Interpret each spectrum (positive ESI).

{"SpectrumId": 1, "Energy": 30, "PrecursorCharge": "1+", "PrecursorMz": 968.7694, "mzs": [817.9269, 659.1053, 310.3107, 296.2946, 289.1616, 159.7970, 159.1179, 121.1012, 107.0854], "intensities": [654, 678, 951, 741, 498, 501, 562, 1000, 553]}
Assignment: Ion formula probably C63H102NO6+. (p = 0.65). Retention time: 1210 s.
Peak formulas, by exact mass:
107.0854: C8H11+
121.1012: C9H13+
296.2946: C19H38NO+
310.3107: C20H40NO+

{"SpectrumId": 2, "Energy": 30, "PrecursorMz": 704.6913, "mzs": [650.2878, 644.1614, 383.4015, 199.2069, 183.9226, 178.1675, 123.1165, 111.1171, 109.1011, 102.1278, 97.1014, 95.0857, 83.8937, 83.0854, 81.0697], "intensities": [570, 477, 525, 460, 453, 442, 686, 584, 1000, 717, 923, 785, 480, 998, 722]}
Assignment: Likely the lipid Cer 46:2;O2 (C46H89NO3, [M+H]+). This scan alone may not settle the call. (p = 0.71). Retention time: 1210 s.
Peak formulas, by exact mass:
81.0697: C6H9+
83.0854: C6H11+
95.0857: C7H11+
97.1014: C7H13+
102.1278: C6H16N+
109.1011: C8H13+
111.1171: C8H15+
123.1165: C9H15+

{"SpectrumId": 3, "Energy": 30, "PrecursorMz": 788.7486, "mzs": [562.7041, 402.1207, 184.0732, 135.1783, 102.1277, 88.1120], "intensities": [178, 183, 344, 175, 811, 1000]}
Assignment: By mass alone: 102.1277 C6H16N+, 88.1120 C5H14N+. Retention time: 1210 s.

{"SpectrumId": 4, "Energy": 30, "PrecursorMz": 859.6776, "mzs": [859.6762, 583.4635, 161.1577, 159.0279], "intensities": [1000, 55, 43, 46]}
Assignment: Ion formula probably C54H92NaO6+. This scan alone may not settle the call. Retention time: 1212 s.

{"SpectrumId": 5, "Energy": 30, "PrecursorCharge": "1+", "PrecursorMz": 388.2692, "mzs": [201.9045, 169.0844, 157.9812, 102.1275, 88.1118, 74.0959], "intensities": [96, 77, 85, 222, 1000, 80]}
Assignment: Ion formula probably C20H38NO6+. This scan alone may not settle the call. (p = 0.79). Retention time: 1212 s.
Peak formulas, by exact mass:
74.0959: C4H12N+
88.1118: C5H14N+
102.1275: C6H16N+

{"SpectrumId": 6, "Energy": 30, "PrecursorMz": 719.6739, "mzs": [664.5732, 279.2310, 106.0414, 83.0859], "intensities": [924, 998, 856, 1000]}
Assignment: Ion formula probably C46H88NO4+. The spectrum may be mixed. Retention time: 1210 s.

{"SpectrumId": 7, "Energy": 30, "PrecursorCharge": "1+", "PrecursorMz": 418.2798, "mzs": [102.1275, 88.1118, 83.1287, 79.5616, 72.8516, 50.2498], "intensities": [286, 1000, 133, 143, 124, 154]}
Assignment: Ion formula probably C21H40NO7+. This scan alone may not settle the call. (p = 0.76). Retention time: 1212 s.
Peak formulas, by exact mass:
88.1118: C5H14N+
102.1275: C6H16N+

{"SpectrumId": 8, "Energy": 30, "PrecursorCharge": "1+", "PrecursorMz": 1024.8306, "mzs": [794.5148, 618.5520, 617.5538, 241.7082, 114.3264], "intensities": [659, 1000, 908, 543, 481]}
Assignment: Ion formula C60H115NO9P+; adduct and structure open. This scan alone may not settle the call. Retention time: 1212 s.

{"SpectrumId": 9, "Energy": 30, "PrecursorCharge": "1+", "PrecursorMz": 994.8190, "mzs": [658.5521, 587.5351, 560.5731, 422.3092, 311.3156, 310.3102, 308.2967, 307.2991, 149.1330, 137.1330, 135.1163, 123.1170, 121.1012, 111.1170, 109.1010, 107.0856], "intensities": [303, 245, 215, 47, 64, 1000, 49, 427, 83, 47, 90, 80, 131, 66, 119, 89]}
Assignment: Likely formula C59H112NO8P ([M+H]+, ion C59H113NO8P+). Likely class: Glycerophospholipids. (p = 0.72). Retention time: 1211 s.
Peak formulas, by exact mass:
107.0856: C8H11+
109.1010: C8H13+
111.1170: C8H15+
121.1012: C9H13+
123.1170: C9H15+
135.1163: C10H15+
137.1330: C10H17+
149.1330: C11H17+
307.2991: C21H39O+
310.3102: C20H40NO+
658.5521: C38H77NO5P+
Chance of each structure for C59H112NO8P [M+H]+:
0.30 CCCCCC=CCC=CCCCCCCCC(=O)OC(COCCCCCCCCCCC=CCCCCCC)COP(=O)(O)OCCNC(=O)CCCCCCCCCCCCCCCCC
0.70 other

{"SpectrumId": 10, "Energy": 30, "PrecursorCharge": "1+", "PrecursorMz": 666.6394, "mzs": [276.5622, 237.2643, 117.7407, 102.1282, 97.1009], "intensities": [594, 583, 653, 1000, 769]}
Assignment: Ion formula C42H84NO4+; adduct and structure open. Much of the strong signal is not assigned to this ion. Retention time: 1210 s.

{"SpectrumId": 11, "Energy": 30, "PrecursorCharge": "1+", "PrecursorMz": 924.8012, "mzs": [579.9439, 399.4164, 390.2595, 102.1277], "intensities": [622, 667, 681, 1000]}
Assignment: Ion formula probably C59H106NO6+. Retention time: 1212 s.

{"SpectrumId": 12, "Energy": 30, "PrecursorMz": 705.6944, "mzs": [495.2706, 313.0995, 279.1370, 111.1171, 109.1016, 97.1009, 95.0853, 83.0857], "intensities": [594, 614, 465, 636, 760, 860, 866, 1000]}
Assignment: Ion formula probably C46H90NO3+. The selected precursor is its M+1 isotope peak. (p = 0.73). Retention time: 1211 s.

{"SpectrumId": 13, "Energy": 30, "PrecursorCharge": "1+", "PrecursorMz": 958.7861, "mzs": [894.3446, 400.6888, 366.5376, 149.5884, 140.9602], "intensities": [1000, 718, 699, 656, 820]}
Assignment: Ion formula probably C62H104NO6+. This scan alone may not settle the call. Much of the strong signal is not assigned to this ion. Retention time: 1211 s.

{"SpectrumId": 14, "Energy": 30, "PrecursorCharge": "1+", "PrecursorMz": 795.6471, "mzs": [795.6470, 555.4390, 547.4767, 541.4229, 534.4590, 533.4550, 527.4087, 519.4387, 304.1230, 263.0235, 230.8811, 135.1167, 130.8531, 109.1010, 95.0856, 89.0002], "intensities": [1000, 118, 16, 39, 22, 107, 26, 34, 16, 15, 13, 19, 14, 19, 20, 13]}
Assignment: Ion formula probably C49H88NaO6+. Retention time: 1210 s.
Peak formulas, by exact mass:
89.0002: C4H2NaO+
95.0856: C7H11+
109.1010: C8H13+
135.1167: C10H15+
527.4087: C34H55O4+
533.4550: C34H61O4+
795.6470: C49H88NaO6+ (precursor)

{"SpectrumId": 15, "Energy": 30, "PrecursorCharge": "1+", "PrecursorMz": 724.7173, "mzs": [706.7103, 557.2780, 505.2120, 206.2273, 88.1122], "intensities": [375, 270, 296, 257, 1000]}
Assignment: Ion formula probably C46H94NO4+. Retention time: 1210 s.

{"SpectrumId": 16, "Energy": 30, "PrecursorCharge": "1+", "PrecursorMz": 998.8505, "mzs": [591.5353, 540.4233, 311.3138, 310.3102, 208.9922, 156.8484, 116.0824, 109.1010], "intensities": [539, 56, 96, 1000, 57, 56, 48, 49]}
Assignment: Ion formula probably C59H117NO8P+. (p = 0.59). Retention time: 1211 s.
Peak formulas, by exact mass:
109.1010: C8H13+
310.3102: C20H40NO+
591.5353: C38H71O4+
Chance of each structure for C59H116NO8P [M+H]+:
0.10 CCCCCCC=CCCCCCCCCCC(=O)OC(COCCCCCCCCCCCCCCCCCC)COP(=O)(O)OCCNC(=O)CCCCCCCCCCCCCCCCC
0.90 other

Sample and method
Sample origin: Caenorhabditis elegans
Instrument: Thermo Orbitrap ID-X Tribrid
Time: day 1 adult
Method: positive mode lipidomics, C18
Genotype: osm-8(dr170) mutant
Medium: NGM plates with OP50, 51 mM NaCl
Material: whole worms (day 1 adults)
Sample metadata: sample source: C.Elegans tissue
Data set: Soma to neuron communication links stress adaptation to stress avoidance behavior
